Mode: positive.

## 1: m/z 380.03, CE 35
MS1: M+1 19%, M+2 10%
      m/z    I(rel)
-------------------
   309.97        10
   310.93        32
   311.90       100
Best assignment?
Likely inorganic or metal-containing ion. This scan alone may not settle the call. RT = 1172 s

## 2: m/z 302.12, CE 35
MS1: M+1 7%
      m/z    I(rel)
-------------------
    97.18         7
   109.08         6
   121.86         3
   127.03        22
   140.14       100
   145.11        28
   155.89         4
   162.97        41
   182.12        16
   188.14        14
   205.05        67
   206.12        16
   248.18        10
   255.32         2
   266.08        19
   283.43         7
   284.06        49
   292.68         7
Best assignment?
Tentative composition C13H20NO7+. The call may need more than this one scan. RT = 1174 s

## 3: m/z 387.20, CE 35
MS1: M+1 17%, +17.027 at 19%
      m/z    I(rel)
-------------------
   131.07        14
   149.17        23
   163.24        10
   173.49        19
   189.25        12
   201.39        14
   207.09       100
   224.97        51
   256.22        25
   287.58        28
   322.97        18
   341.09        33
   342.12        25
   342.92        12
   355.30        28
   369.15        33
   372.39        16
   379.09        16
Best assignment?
Tentative composition C19H31O8+. The call may need more than this one scan. RT = 1205 s

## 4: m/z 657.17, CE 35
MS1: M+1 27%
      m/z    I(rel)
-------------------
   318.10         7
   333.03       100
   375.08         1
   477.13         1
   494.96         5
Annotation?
Tentative composition C28H33O18+. This scan alone may not settle the call. RT = 1246 s

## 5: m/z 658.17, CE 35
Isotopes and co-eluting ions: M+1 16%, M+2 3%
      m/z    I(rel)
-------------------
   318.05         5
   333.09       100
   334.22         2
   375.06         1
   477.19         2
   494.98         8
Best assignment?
Tentative composition C28H33O18+. The selected precursor is its M+1 isotope peak. RT = 1246 s

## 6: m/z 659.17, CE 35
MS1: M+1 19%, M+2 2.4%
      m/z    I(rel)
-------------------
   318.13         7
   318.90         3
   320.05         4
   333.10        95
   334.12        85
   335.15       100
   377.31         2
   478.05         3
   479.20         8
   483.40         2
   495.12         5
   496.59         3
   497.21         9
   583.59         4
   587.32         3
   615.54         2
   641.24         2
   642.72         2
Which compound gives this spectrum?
Tentative composition C28H33O18+. The selected precursor is its M+2 isotope peak. RT = 1247 s

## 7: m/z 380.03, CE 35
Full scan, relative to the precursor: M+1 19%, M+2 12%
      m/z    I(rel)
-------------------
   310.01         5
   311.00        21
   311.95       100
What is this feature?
Likely inorganic or metal-containing ion. This scan alone may not settle the call. RT = 1273 s

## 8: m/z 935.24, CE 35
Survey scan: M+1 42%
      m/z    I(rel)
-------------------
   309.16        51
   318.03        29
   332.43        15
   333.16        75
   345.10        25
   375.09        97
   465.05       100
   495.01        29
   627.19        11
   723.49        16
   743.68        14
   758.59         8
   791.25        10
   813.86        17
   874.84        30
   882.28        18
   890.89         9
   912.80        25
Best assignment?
Tentative composition C42H47O24+. This scan alone may not settle the call. RT = 1286 s

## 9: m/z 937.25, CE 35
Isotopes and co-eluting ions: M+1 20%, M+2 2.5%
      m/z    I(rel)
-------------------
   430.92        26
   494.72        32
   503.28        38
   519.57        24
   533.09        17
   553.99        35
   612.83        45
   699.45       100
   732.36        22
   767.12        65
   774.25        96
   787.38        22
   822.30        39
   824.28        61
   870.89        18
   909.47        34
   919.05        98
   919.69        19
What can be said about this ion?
Tentative composition C42H47O24+. The selected precursor is its M+2 isotope peak. RT = 1287 s

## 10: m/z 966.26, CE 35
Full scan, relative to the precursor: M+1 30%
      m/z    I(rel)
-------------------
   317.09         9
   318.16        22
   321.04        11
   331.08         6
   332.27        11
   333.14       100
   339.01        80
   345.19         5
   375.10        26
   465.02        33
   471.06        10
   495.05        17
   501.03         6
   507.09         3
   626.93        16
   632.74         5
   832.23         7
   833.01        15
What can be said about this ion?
Tentative composition C43H49O25+. The selected precursor is its M+1 isotope peak. RT = 1314 s

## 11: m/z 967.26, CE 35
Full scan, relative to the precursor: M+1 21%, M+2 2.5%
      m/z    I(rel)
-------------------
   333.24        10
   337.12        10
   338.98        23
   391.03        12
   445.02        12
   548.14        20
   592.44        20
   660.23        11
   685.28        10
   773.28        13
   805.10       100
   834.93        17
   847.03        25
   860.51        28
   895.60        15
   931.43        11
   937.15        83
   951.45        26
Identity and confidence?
Tentative composition C43H49O25+. The selected precursor is its M+2 isotope peak. RT = 1317 s

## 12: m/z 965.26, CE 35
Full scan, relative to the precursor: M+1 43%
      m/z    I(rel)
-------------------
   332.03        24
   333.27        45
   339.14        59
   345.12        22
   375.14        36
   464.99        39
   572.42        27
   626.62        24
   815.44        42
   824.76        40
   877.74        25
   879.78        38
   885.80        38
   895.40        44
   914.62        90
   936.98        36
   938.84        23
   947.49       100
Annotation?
Tentative composition C43H49O25+. This scan alone may not settle the call. RT = 1320 s

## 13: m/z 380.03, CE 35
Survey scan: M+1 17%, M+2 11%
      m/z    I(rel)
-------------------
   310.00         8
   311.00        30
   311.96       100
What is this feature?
Likely inorganic or metal-containing ion. This scan alone may not settle the call. RT = 1338 s

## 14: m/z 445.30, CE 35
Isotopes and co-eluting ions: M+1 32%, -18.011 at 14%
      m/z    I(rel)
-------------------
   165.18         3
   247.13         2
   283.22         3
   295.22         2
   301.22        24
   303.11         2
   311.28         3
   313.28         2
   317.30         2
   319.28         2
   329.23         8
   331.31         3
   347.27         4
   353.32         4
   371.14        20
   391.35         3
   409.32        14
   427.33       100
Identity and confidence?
Tentative composition C27H41O5+. The call may need more than this one scan. RT = 1342 s

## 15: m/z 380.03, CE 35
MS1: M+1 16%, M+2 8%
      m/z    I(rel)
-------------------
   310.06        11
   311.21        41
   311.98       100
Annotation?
Likely inorganic or metal-containing ion. This scan alone may not settle the call. RT = 1354 s

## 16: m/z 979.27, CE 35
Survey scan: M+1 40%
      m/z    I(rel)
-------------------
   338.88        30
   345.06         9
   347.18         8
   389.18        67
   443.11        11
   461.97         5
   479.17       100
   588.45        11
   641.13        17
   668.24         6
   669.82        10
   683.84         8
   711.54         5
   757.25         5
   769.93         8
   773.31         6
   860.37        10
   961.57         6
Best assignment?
Tentative composition C44H51O25+. This scan alone may not settle the call. RT = 1360 s

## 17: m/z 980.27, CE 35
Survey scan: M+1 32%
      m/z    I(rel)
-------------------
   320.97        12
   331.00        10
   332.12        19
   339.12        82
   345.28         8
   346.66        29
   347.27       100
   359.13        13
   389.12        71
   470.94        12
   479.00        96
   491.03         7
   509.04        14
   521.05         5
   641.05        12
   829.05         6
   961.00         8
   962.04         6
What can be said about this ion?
Tentative composition C44H51O25+. The selected precursor is its M+1 isotope peak. RT = 1361 s

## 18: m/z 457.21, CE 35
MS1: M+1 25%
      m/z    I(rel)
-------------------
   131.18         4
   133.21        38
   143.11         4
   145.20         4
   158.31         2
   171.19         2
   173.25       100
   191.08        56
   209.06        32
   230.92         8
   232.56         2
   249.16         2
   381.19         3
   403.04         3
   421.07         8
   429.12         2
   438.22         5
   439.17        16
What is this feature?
Tentative composition C22H33O10+. The call may need more than this one scan. RT = 1380 s

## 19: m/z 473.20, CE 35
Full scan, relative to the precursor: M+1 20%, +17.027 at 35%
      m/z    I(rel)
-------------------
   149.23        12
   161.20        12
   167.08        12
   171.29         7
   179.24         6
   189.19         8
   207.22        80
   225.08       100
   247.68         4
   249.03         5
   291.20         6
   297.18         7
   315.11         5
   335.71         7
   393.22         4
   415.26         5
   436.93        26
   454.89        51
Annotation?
Tentative composition C22H33O11+. The call may need more than this one scan. RT = 1430 s

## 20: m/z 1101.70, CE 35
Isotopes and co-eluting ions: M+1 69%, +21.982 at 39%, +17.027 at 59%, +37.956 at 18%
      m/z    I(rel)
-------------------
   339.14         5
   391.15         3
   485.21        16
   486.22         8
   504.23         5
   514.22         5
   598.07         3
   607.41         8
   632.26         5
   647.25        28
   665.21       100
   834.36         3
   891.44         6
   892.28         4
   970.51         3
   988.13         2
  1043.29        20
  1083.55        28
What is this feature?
Tentatively Aureobasidin A, CCC(C)C1NC(=O)C2CCCN2C(=O)C(Cc2ccccc2)N(C)C(=O)C(Cc2ccccc2)NC(=O)C(C(C)C)N(C)C(=O)C(C(C)CC)OC(=O)C(C(C)(C)O)N(C)C(=O)C(CC(C)C)NC(=O)C(C(C)C)N(C)C1=O or a related isomer (C60H92N8O11, [M+H]+). This scan alone may not settle the call. RT = 1446 s.
Candidates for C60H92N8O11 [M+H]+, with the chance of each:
Aureobasidin A, CCC(C)C1NC(=O)C2CCCN2C(=O)C(Cc2ccccc2)N(C)C(=O)C(Cc2ccccc2)NC(=O)C(C(C)C)N(C)C(=O)C(C(C)CC)OC(=O)C(C(C)(C)O)N(C)C(=O)C(CC(C)C)NC(=O)C(C(C)C)N(C)C1=O, p=0.52
CCC(C)C1OC(=O)C(C(C)(C)O)N(C)C(=O)C(CC(C)C)NC(=O)C(C(C)C)N(C)C(=O)C(CC(C)C)NC(=O)C2CCCN2C(=O)C(Cc2ccccc2)N(C)C(=O)C(Cc2ccccc2)NC(=O)C(C(C)C)N(C)C1=O, p=0.03
none of these, p=0.45

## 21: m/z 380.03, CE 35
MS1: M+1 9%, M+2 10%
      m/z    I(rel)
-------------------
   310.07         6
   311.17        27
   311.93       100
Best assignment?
Likely inorganic or metal-containing ion. This scan alone may not settle the call. RT = 1463 s

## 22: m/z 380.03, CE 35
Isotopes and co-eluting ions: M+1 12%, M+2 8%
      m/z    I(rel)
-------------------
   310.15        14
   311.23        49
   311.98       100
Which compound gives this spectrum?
Likely inorganic or metal-containing ion. This scan alone may not settle the call. RT = 1485 s

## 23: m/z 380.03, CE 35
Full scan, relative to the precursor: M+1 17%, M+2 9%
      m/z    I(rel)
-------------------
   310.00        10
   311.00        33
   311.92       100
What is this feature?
Likely inorganic or metal-containing ion. This scan alone may not settle the call. RT = 1530 s

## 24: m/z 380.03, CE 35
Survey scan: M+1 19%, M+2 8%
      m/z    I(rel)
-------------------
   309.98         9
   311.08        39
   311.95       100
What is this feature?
Likely inorganic or metal-containing ion. This scan alone may not settle the call. RT = 1575 s

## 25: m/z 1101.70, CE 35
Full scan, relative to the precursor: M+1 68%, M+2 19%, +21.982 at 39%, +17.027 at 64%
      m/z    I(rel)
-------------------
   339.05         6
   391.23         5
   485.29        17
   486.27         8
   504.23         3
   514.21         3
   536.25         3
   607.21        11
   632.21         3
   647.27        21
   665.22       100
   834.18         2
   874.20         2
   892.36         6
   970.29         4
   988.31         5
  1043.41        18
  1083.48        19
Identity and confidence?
Tentatively Aureobasidin A, CCC(C)C1NC(=O)C2CCCN2C(=O)C(Cc2ccccc2)N(C)C(=O)C(Cc2ccccc2)NC(=O)C(C(C)C)N(C)C(=O)C(C(C)CC)OC(=O)C(C(C)(C)O)N(C)C(=O)C(CC(C)C)NC(=O)C(C(C)C)N(C)C1=O or a related isomer (C60H92N8O11, [M+H]+). This scan alone may not settle the call. RT = 1582 s.
Candidates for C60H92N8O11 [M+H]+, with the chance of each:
Aureobasidin A, CCC(C)C1NC(=O)C2CCCN2C(=O)C(Cc2ccccc2)N(C)C(=O)C(Cc2ccccc2)NC(=O)C(C(C)C)N(C)C(=O)C(C(C)CC)OC(=O)C(C(C)(C)O)N(C)C(=O)C(CC(C)C)NC(=O)C(C(C)C)N(C)C1=O, p=0.52
CCC(C)C1OC(=O)C(C(C)(C)O)N(C)C(=O)C(CC(C)C)NC(=O)C(C(C)C)N(C)C(=O)C(CC(C)C)NC(=O)C2CCCN2C(=O)C(Cc2ccccc2)N(C)C(=O)C(Cc2ccccc2)NC(=O)C(C(C)C)N(C)C1=O, p=0.08
CCC(C)C1NC(=O)C2CCCN2C(=O)C(Cc2ccccc2)N(C)C(=O)C(Cc2ccccc2)NC(=O)C(C(C)C)N(C)C(=O)C(C(C)CC)OC(=O)C(C(O)CC)N(C)C(=O)C(CC(C)C)NC(=O)C(C(C)C)N(C)C1=O, p=0.04
none of these, p=0.36

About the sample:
Organism listed for the study: Spinacia oleracea
Instrument: LTQ-FT (Thermo Fisher Scientific)
This injection: cultivar: Nihon; organism: Spinacia oleracea; tissue: leaf; treatment: UV cut film
